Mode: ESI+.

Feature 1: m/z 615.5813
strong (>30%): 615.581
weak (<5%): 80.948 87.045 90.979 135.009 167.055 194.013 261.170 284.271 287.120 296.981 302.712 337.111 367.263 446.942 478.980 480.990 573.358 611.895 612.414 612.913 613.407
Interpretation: Ion formula probably C38H76N2NaO2+. Another ion of the same compound would help confirm this. Eluted at 10.8 min.

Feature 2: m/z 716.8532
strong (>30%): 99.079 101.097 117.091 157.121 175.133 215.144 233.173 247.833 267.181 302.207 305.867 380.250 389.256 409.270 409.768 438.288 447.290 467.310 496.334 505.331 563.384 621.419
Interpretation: Small ions: 117.091 C6H13O2+, 101.097 C6H13O+. No confident formula. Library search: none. Eluted at 10.9 min.

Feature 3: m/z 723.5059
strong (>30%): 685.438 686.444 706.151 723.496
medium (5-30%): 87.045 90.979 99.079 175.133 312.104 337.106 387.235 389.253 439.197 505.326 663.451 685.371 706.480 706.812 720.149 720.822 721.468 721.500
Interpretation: Precursor loses NH3 to 706.480. Small ions: 87.045 C4H7O2+. No confident formula. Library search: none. Eluted at 10.6 min.

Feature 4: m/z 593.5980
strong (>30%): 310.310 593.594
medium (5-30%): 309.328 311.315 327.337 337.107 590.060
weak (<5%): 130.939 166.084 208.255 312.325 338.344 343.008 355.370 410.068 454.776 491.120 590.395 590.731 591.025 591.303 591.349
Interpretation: [M+H]+ of C38H76N2O2; a weak lead is CCCCCCCCCCCCCCCCCC(=O)NCCNC(=O)CCCCCCCCCCCCCCCCC or something close to it. A better scan would help confirm this. Eluted at 10.9 min.
Peak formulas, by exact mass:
310.310 C20H40NO+
327.337 C20H43N2O+
593.594 C38H77N2O2+ (precursor)
Ranked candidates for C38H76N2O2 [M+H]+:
0.62 CCCCCCCCCCCCCCCCCC(=O)NCCNC(=O)CCCCCCCCCCCCCCCCC
0.07 CC(C)CCCCCCCCCCCCCCC(=O)NCCNC(=O)CCCCCCCCCCCCCCC(C)C
0.31 other

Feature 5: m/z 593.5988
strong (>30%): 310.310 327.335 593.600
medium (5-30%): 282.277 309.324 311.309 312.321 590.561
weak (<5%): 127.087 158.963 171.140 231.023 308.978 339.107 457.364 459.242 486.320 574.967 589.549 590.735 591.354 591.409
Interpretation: [M+H]+ of C38H76N2O2; a weak lead is CCCCCCCCCCCCCCCCCC(=O)NCCNC(=O)CCCCCCCCCCCCCCCCC or something close to it. A better scan would help confirm this. Eluted at 10.9 min.
Peak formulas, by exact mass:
282.277 C18H36NO+
310.310 C20H40NO+
327.335 C20H43N2O+
593.600 C38H77N2O2+ (precursor)
Ranked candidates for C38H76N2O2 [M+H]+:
0.62 CCCCCCCCCCCCCCCCCC(=O)NCCNC(=O)CCCCCCCCCCCCCCCCC
0.07 CC(C)CCCCCCCCCCCCCCC(=O)NCCNC(=O)CCCCCCCCCCCCCCC(C)C
0.31 other

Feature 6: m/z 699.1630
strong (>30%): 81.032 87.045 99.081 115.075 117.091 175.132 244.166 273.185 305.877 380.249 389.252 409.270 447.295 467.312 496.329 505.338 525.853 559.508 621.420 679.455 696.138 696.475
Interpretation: Small ions: 117.091 C6H13O2+, 87.045 C4H7O2+. No confident formula. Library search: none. Eluted at 10.5 min.

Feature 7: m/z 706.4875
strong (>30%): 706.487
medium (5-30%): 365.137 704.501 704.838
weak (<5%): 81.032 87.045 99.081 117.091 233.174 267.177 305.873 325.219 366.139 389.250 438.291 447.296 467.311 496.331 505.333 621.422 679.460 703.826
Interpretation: Small ions: 117.091 C6H13O2+, 99.081 C6H11O+, 87.045 C4H7O2+. No confident formula. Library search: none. Eluted at 10.5 min.

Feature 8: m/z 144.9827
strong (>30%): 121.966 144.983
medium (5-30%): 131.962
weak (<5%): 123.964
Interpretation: Likely inorganic or metal-containing ion. Eluted at 11.0 min.

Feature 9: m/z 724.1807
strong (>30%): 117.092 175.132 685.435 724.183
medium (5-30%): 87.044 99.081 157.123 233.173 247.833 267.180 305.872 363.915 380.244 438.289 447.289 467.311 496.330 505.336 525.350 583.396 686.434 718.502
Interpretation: Small ions: 157.123 C9H17O2+, 117.092 C6H13O2+, 99.081 C6H11O+, 87.044 C4H7O2+. No confident formula. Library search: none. Eluted at 10.8 min.

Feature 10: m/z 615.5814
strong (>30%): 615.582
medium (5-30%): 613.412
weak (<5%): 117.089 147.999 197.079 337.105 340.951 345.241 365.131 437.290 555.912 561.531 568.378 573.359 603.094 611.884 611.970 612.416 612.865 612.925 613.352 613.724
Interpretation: Ion formula probably C38H76N2NaO2+. Another ion of the same compound would help confirm this. Eluted at 10.8 min.

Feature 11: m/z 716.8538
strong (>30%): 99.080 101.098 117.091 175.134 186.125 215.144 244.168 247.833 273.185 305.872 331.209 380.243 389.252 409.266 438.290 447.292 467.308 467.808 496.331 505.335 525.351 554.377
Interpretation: Small ions: 117.091 C6H13O2+. No confident formula. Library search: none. Eluted at 10.9 min.

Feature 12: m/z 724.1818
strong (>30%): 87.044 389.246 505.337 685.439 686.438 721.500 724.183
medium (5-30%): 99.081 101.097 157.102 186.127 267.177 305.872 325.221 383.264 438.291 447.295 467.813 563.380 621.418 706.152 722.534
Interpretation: Small ions: 157.102 C12H13+, 99.081 C6H11O+, 87.044 C4H7O2+. No confident formula. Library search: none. Eluted at 10.8 min.

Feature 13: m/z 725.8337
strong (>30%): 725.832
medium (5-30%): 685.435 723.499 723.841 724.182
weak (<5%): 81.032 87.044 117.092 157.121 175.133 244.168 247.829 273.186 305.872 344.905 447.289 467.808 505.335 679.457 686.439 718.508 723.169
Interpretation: Small ions: 117.092 C6H13O2+, 87.044 C4H7O2+. No confident formula. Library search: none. Eluted at 10.8 min.

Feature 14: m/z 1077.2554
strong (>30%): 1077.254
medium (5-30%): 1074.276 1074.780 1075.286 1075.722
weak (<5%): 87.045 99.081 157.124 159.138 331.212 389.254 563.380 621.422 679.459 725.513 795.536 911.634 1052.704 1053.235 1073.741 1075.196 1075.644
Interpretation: Small ions: 159.138 C9H19O2+, 99.081 C6H11O+. No confident formula. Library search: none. Eluted at 10.8 min.

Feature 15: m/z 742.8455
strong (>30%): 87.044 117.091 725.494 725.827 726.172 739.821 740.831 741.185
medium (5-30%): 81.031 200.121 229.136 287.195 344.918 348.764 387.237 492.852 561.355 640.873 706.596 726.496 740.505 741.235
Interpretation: Small ions: 117.091 C6H13O2+, 87.044 C4H7O2+. No confident formula. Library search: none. Eluted at 11.0 min.

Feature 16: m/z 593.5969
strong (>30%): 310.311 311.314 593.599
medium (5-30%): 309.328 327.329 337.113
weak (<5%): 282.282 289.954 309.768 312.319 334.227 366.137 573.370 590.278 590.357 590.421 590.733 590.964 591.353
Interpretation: [M+H]+ of C38H76N2O2; a weak lead is CCCCCCCCCCCCCCCCCC(=O)NCCNC(=O)CCCCCCCCCCCCCCCCC or something close to it. A better scan would help confirm this. Eluted at 10.9 min.
Peak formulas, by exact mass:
309.328 C20H41N2+
310.311 C20H40NO+
593.599 C38H77N2O2+ (precursor)
Ranked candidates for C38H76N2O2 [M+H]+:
0.62 CCCCCCCCCCCCCCCCCC(=O)NCCNC(=O)CCCCCCCCCCCCCCCCC
0.06 CC(C)CCCCCCCCCCCCCCC(=O)NCCNC(=O)CCCCCCCCCCCCCCC(C)C
0.32 other

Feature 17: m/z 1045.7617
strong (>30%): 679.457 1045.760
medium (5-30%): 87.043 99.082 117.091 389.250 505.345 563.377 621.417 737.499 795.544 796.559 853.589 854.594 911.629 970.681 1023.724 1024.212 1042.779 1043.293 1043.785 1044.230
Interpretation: Small ions: 117.091 C6H13O2+, 87.043 C4H7O2+. No confident formula. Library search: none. Eluted at 10.6 min.

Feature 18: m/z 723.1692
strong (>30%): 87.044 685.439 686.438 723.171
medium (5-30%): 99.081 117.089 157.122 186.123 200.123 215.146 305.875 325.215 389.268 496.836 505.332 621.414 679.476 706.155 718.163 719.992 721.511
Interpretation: Small ions: 157.122 C9H17O2+, 99.081 C6H11O+, 87.044 C4H7O2+. No confident formula. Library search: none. Eluted at 10.7 min.

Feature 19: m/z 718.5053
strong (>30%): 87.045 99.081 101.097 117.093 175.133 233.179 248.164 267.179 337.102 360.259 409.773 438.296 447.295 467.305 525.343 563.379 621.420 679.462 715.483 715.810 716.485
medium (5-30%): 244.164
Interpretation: Small ions: 101.097 C6H13O+, 99.081 C6H11O+. No confident formula. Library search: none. Eluted at 10.8 min.

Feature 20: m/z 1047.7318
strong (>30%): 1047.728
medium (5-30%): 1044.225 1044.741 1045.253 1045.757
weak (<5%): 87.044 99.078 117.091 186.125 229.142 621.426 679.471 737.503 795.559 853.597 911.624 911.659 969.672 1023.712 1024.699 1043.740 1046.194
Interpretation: Small ions: 117.091 C6H13O2+, 87.044 C4H7O2+. No confident formula. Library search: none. Eluted at 10.5 min.

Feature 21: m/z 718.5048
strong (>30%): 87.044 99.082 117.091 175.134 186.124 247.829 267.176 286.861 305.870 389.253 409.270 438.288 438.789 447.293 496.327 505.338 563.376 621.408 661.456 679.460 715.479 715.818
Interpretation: Small ions: 117.091 C6H13O2+, 87.044 C4H7O2+. No confident formula. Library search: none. Eluted at 10.8 min.

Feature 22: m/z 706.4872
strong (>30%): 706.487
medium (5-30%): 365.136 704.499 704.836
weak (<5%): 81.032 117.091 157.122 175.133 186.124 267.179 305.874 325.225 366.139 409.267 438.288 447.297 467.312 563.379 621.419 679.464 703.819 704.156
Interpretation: Small ions: 157.122 C9H17O2+, 117.091 C6H13O2+. No confident formula. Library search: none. Eluted at 10.5 min.

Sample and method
Organism: Homo sapiens
Instrument: maXis
Material: feces
Study: Danone fermentation study
Tags: fecal, fermentation, fermented foods
Accession: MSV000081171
